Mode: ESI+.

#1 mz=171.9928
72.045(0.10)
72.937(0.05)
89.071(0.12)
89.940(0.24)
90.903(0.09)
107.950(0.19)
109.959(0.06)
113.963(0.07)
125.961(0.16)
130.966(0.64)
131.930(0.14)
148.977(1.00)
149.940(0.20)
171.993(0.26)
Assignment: Reads as inorganic or metal-containing ion. Estimated probability 0.80. Retention 0.1 min.

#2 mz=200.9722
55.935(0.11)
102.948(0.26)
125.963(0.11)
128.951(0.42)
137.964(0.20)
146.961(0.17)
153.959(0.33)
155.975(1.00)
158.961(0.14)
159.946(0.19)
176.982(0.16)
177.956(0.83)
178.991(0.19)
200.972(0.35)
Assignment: Reads as inorganic or metal-containing ion. Estimated probability 0.80. Retention 0.1 min.

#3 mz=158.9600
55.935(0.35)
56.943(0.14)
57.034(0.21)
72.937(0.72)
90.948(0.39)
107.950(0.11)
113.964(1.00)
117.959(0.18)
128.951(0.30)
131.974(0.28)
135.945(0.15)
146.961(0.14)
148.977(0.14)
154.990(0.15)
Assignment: Reads as inorganic or metal-containing ion. Estimated probability 0.80. Retention 0.1 min.

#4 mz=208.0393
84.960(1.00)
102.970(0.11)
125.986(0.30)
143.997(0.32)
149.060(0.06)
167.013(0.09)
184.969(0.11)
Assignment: Reads as calcium adduct ion (CaC7H10N3O2+). Estimated probability 0.66. Retention 0.1 min.

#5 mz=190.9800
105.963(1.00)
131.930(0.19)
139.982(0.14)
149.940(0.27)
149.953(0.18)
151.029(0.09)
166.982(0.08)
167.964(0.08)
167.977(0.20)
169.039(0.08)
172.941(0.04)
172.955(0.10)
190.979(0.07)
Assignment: Reads as inorganic or metal-containing ion. Estimated probability 0.80. Retention 0.1 min.

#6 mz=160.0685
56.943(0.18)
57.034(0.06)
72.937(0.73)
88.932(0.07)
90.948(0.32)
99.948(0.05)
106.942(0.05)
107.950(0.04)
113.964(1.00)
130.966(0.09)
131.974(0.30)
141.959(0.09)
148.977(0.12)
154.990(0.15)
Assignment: Reads as inorganic or metal-containing ion. Estimated probability 0.80. Retention 0.1 min.

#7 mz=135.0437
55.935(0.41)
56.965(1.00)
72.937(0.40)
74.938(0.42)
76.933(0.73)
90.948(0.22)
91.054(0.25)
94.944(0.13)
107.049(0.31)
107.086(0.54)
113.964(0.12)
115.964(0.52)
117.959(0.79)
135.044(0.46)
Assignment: Ion formula probably C8H7O2+. A better scan would help confirm this. Much of the strong signal is not assigned to this ion. Retention 0.1 min.

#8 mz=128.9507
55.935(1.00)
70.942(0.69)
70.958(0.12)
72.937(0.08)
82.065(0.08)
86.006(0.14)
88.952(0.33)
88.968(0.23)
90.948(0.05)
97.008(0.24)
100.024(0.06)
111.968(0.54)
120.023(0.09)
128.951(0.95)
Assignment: Reads as inorganic or metal-containing ion. Estimated probability 0.80. Retention 0.1 min.

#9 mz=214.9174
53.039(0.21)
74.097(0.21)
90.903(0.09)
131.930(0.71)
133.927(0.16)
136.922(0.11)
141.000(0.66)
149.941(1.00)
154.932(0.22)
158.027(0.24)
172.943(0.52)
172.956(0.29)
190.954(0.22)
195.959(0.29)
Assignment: Reads as inorganic or metal-containing ion. Estimated probability 0.80. Retention 0.2 min.

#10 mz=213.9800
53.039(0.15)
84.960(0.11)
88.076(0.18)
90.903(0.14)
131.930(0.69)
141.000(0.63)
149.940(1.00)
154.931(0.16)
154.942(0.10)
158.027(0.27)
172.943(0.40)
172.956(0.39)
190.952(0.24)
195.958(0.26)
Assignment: Reads as inorganic or metal-containing ion. Estimated probability 0.80. Retention 0.2 min.

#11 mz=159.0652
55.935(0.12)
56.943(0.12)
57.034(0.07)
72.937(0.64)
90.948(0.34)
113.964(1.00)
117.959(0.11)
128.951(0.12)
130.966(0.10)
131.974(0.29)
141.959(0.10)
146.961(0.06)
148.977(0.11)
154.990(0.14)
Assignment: Ion formula probably C7H11O4+. The call may need more than this one scan. Much of the strong signal is not assigned to this ion. Retention 0.2 min.

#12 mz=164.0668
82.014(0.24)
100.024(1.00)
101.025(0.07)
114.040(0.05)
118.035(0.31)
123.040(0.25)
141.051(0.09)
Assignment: Reads as magnesium adduct ion (MgC6H10N3O+). Estimated probability 0.56. Retention 0.2 min.

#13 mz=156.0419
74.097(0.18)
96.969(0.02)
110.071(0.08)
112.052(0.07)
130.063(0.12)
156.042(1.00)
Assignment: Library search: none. No confident formula. Neutral losses: CO2 to 112.052, C3H9N to 96.969. Retention 0.2 min.

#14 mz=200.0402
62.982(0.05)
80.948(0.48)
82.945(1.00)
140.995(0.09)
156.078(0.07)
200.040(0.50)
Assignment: Reads as inorganic or metal-containing ion. Estimated probability 0.80. Retention 0.2 min.

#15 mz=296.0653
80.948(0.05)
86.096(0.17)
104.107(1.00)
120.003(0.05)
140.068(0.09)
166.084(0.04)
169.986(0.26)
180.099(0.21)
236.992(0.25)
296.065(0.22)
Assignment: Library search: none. Candidate ion formulas, none certain: C11H16NNaO5P+ (69% of fragment height). Neutral losses: C3H9N to 236.992. By mass alone: 104.107 C5H14NO+, 86.096 C5H12N+. Retention 0.3 min.

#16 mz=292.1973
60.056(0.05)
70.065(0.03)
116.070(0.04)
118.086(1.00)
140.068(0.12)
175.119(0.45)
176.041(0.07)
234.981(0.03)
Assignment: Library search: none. No confident formula. Retention 0.3 min.

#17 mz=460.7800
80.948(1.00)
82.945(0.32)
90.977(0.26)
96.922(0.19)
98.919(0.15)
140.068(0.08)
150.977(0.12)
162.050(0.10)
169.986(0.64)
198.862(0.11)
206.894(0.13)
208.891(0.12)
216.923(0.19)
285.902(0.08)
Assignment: Reads as inorganic or metal-containing ion. Estimated probability 0.80. Retention 0.3 min.

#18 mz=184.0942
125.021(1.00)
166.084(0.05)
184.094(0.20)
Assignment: Composition C7H15NNaO3+; not identified further. A better scan would help confirm this. Estimated probability 0.92. Retention 0.3 min.
Structure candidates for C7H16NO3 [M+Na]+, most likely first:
  Carnitine, C[N+](C)(C)CC(O)CC(=O)O: 36%
  none of these: 64%
Fragment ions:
  184.094 C7H15NNaO3+ precursor
  166.084 C7H13NNaO2+ loss of H2O
  125.021 C4H6NaO3+ loss of C3H9N

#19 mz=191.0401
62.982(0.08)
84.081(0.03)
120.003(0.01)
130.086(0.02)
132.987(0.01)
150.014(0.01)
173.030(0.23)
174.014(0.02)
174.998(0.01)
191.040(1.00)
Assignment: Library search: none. No confident formula. Neutral losses: NH3 to 174.014, H2O to 173.030. Retention 0.3 min.

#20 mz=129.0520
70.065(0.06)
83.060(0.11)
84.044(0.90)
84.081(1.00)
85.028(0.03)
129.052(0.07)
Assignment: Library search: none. No confident formula. By mass alone: 84.044 C4H6NO+, 83.060 C4H7N2+. Retention 0.3 min.

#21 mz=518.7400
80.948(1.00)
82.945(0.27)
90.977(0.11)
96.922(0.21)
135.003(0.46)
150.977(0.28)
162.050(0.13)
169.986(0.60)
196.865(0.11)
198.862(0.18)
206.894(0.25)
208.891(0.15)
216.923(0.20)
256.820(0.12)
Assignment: Reads as inorganic or metal-containing ion. Estimated probability 0.80. Retention 0.3 min.

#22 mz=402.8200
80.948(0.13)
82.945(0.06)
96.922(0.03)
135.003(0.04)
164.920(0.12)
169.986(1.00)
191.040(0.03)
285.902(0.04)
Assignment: Reads as inorganic or metal-containing ion. Estimated probability 0.80. Retention 0.3 min.

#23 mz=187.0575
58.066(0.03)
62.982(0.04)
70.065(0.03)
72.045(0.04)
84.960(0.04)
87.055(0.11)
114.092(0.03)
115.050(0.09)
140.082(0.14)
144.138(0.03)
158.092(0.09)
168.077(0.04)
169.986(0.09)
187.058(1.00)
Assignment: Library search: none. No confident formula. By mass alone: 115.050 C4H7N2O2+. Retention 0.3 min.

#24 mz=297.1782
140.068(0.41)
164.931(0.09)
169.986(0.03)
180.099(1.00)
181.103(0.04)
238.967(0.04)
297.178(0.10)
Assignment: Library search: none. Candidate ion formulas, none certain: C13H26N2NaO4+ (66% of fragment height). Retention 0.3 min.

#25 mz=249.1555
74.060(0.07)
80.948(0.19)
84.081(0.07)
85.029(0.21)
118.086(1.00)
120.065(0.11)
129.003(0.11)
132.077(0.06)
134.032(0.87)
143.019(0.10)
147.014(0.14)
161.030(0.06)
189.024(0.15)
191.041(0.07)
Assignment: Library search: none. No confident formula. By mass alone: 120.065 C4H10NO3+, 118.086 C5H12NO2+, 84.081 C5H10N+, 74.060 C3H8NO+. Retention 0.3 min.

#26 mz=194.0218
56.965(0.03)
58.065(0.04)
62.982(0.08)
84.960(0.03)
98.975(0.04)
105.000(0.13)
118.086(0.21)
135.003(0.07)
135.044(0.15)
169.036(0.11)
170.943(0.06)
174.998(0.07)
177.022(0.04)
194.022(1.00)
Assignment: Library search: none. No confident formula. By mass alone: 58.065 C3H8N+. Retention 0.3 min.

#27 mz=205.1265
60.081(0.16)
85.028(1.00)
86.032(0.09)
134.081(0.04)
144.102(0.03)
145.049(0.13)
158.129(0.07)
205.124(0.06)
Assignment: Composition C9H18NO4+; not identified further. Likely class: Carboxylic acids and derivatives. The selected precursor is its M+1 isotope peak. Estimated probability 0.98. Retention 0.3 min.

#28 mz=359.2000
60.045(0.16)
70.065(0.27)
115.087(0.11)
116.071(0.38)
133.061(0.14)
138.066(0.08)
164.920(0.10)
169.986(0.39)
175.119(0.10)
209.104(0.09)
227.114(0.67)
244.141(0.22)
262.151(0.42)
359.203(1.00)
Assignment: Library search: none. No confident formula. By mass alone: 138.066 C6H8N3O+, 116.071 C5H10NO2+, 115.087 C5H11N2O+, 70.065 C4H8N+, 60.045 C2H6NO+. Retention 0.3 min.

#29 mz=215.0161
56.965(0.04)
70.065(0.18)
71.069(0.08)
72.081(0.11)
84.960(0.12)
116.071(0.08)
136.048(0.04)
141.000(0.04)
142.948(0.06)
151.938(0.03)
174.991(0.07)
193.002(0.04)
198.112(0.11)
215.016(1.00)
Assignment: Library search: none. No confident formula. Retention 0.3 min.

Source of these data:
Species: Mus musculus
MS platform: Q Exactive
Preparation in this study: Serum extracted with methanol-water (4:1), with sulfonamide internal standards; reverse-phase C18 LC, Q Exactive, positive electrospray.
Sample: extract: methanol-water (4:1); strain: C57BL/6N; material: serum; treatment: control (no sleep deprivation); health: healthy; method: C18 reverse phase, positive mode, Q Exactive
Data set: ONR Primary - plasma
Accession: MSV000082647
